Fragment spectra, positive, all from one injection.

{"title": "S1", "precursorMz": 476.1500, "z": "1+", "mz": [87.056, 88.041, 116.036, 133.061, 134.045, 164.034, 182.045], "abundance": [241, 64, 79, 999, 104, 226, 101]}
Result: Tentative composition C24H28Cl2N3O3+. Elutes at 0.9 min.
Fragment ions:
m/z 87.056 C3H7N2O+
m/z 133.061 C4H9N2O3+
m/z 164.034 C8H6NO3+

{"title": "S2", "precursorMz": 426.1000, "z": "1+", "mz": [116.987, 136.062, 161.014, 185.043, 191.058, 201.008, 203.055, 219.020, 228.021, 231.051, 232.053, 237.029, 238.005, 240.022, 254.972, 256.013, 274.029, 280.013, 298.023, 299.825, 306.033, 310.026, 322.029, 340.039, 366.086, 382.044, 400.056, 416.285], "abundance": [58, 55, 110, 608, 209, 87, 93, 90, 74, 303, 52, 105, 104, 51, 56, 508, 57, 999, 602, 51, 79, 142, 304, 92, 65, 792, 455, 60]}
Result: The ion is C16H21NNaO11+. This scan alone may not settle the call. Some main peaks are unassigned, so the spectrum may be mixed. Elutes at 0.9 min.

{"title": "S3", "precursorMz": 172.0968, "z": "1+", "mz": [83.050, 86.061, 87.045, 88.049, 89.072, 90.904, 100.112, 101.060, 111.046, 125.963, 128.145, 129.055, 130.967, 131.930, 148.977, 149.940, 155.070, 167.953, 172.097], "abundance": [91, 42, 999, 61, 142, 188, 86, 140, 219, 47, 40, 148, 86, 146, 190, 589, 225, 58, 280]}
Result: Tentative composition C8H14NO3+. Elutes at 1.0 min.
Fragment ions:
m/z 83.050 C5H7O+ (loss of C3H7NO2)
m/z 87.045 C4H7O2+ (loss of C4H7NO)
m/z 100.112 C6H14N+ (loss of C2O3)
m/z 101.060 C5H9O2+ (loss of C3H5NO)
m/z 129.055 C6H9O3+ (loss of C2H5N)
m/z 155.070 C8H11O3+ (loss of NH3)
m/z 172.097 C8H14NO3+ (precursor)

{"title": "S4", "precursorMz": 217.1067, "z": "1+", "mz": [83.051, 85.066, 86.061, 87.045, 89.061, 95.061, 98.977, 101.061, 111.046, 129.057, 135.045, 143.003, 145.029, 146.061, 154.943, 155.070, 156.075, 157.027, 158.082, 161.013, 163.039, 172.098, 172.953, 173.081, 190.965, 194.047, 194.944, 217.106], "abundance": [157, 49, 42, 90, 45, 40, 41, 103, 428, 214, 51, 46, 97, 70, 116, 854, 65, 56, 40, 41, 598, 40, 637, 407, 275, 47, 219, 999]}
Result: By mass alone: 101.061 C5H9O2+, 87.045 C4H7O2+. Elutes at 1.0 min.

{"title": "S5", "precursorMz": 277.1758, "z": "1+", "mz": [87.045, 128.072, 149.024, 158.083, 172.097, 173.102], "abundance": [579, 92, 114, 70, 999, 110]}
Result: Tentative composition C12H25N2O5+. Elutes at 1.0 min.
Fragment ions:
m/z 87.045 C4H7O2+
m/z 149.024 C8H5O3+
m/z 172.097 C8H14NO3+

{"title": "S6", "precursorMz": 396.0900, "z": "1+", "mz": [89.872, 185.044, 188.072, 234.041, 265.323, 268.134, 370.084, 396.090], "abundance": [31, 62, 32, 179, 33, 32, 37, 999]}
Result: The ion is C15H19NNaO10+. This scan alone may not settle the call. Elutes at 1.1 min.

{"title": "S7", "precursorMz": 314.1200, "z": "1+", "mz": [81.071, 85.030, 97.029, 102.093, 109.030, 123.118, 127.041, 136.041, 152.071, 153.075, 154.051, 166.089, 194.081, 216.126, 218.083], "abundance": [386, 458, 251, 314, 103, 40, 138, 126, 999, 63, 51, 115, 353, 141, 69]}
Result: By mass alone: 97.029 C5H5O2+, 81.071 C6H9+. Elutes at 1.1 min.

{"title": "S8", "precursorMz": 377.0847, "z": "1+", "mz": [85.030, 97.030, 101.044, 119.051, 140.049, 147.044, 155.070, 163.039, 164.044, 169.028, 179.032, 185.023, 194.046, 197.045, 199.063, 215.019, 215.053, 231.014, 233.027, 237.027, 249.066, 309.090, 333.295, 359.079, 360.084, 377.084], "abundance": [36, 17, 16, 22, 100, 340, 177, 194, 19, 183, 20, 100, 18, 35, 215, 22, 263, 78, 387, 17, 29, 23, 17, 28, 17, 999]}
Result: Tentatively Chlorogenic Acid, O=C(C=Cc1ccc(O)c(O)c1)OC1CC(O)(C(=O)O)CC(O)C1O (C16H18O9, [M+Na]+). Elutes at 1.1 min.
Possible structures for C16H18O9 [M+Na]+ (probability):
Chlorogenic Acid, O=C(C=Cc1ccc(O)c(O)c1)OC1CC(O)(C(=O)O)CC(O)C1O (0.57)
Cryptochlorogenic acid, O=C(C=Cc1ccc(O)c(O)c1)OC1C(O)CC(O)(C(=O)O)CC1O (0.06)
O=C(C=Cc1ccc(O)cc1)OC1C(O)C(O)CC(O)(C(=O)O)C1O (0.03)
none of these (0.34)
Fragment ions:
m/z 85.030 C4H5O2+
m/z 147.044 C9H7O2+
m/z 155.070 C8H11O3+
m/z 163.039 C9H7O3+
m/z 179.032 C7H8NaO4+
m/z 197.045 C9H9O5+
m/z 215.019 C8H7O7+
m/z 215.053 C7H12NaO6+
m/z 231.014 C8H7O8+
m/z 233.027 C6H10NaO8+
m/z 377.084 C16H18NaO9+ (precursor)

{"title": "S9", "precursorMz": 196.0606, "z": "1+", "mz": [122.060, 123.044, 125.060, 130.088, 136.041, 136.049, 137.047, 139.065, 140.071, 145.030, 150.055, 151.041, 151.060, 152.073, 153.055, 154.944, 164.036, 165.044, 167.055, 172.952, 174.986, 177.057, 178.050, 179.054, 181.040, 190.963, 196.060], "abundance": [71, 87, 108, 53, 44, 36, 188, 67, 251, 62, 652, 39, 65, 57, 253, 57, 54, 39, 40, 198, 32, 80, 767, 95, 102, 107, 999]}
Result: Ion C9H10NO4+, likely [M+H]+ of C9H9NO4; structure open. This scan alone may not settle the call. Elutes at 1.1 min.
Fragment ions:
m/z 122.060 C7H8NO+ (loss of C2H2O3)
m/z 123.044 C7H7O2+ (loss of C2H3NO2)
m/z 125.060 C7H9O2+ (loss of C2HNO2)
m/z 136.041 C7H6NO2+ (loss of C2H4O2)
m/z 137.047 C7H7NO2+•
m/z 140.071 C7H10NO2+ (loss of C2O2)
m/z 150.055 C8H8NO2+ (loss of CH2O2)
m/z 153.055 C8H9O3+ (loss of HNCO)
m/z 178.050 C9H8NO3+ (loss of H2O)
m/z 196.060 C9H10NO4+ (precursor)

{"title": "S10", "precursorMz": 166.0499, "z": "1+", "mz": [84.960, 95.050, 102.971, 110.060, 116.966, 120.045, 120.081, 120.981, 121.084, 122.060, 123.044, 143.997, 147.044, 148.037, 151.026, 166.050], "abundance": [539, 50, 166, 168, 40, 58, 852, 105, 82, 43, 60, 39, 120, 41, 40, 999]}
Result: The ion is C8H8NO3+. This scan alone may not settle the call. Some main peaks are unassigned, so the spectrum may be mixed. Elutes at 1.1 min.

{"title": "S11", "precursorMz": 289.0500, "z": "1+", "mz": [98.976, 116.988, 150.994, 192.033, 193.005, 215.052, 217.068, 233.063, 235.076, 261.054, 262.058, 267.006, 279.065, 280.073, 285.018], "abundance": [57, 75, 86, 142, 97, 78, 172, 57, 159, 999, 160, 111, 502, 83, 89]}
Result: Probably not a sample metabolite as such: iron adduct ion, FeC12H18O3Na+. This scan alone may not settle the call. Elutes at 1.1 min.

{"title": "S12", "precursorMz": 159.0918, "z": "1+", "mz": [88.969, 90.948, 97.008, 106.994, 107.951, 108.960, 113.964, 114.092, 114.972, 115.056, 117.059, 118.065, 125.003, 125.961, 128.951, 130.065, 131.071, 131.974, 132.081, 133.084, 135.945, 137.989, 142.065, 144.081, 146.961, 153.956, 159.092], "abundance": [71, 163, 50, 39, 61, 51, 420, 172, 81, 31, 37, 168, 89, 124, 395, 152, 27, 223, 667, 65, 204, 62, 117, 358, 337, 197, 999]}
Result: Ion C10H11N2+, likely [M+H]+ of C10H10N2; structure open. Elutes at 1.1 min.

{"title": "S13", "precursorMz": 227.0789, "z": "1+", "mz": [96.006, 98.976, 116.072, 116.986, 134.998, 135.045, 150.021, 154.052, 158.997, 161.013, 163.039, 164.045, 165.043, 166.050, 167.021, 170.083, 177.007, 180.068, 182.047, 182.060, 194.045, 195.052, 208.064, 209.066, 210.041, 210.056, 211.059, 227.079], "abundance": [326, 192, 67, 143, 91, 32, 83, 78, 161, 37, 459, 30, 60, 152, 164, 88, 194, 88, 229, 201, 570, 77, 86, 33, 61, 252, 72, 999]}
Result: The ion is C11H12N2NaO2+. Another ion of the same compound would help confirm this. Elutes at 1.2 min.

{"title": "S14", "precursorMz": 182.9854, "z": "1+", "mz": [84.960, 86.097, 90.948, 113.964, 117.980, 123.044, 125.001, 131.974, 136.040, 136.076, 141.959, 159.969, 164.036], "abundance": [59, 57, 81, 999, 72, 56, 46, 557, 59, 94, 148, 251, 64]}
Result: Likely inorganic or metal-containing ion. Elutes at 1.3 min.

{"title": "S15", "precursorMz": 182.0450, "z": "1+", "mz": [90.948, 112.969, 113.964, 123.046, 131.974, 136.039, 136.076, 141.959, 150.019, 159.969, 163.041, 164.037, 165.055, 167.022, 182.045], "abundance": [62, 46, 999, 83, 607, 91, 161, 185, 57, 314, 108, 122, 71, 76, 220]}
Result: The ion is C8H8NO4+. This scan alone may not settle the call. Some main peaks are unassigned, so the spectrum may be mixed. Elutes at 1.3 min.

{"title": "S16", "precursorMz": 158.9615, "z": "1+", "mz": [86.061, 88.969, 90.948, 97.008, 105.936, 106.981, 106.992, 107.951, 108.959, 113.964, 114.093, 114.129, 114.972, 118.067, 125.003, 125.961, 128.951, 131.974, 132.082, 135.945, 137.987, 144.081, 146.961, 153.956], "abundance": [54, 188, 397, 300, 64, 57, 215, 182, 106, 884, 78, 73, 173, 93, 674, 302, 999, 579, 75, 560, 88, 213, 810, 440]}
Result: Likely inorganic or metal-containing ion. Elutes at 1.3 min.

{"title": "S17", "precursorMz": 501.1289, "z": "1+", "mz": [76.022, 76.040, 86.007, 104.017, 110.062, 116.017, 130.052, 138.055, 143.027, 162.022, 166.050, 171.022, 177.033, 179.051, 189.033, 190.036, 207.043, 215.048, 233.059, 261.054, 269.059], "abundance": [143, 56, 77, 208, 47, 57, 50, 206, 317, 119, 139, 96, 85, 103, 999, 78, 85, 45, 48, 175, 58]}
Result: Tentative composition C19H25N4O10S+. Elutes at 1.4 min.
Fragment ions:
m/z 76.022 C2H6NS+
m/z 76.040 C2H6NO2+
m/z 104.017 C3H6NOS+
m/z 116.017 C4H6NOS+
m/z 138.055 C7H8NO2+
m/z 143.027 C5H7N2OS+
m/z 162.022 C5H8NO3S+
m/z 166.050 C8H8NO3+
m/z 171.022 C6H7N2O2S+
m/z 177.033 C5H9N2O3S+
m/z 179.051 C8H9N3S+•
m/z 189.033 C6H9N2O3S+

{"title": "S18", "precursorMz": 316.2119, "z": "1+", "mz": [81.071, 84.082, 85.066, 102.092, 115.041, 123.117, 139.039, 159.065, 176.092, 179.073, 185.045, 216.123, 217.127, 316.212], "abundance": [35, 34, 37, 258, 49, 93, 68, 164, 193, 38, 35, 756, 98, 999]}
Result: Tentatively COC(=O)CCC(=O)OCCN1C(C)(C)CC(O)CC1(C)C (C16H29NO5, [M+H]+). Elutes at 1.5 min.
Possible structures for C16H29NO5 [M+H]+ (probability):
COC(=O)CCC(=O)OCCN1C(C)(C)CC(O)CC1(C)C (0.63)
C=C(CC(=O)OC)OOCCN1C(C)(C)CC(O)CC1(C)C (0.06)
COC(=O)CCC(=O)OCCN1C(C)(C)CCC(O)C1(C)C (0.03)
none of these (0.28)
Fragment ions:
m/z 81.071 C6H9+
m/z 102.092 C5H12NO+
m/z 123.117 C9H15+
m/z 139.039 C7H7O3+
m/z 159.065 C7H11O4+
m/z 176.092 C7H14NO4+
m/z 216.123 C10H18NO4+
m/z 316.212 C16H30NO5+ (precursor)

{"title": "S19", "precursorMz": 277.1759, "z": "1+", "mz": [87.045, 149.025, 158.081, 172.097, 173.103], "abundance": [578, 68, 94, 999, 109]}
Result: Tentative composition C12H25N2O5+. Elutes at 1.5 min.
Fragment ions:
m/z 87.045 C4H7O2+
m/z 158.081 C7H12NO3+
m/z 172.097 C8H14NO3+

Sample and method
Source: Zea mays
Instrument: Q-Exactive
Method: Q-Exactive LC-MS/MS
Health: healthy
Project: 3D-Maize I
Tags: Maize, Metabolomics, LC-MS/MS
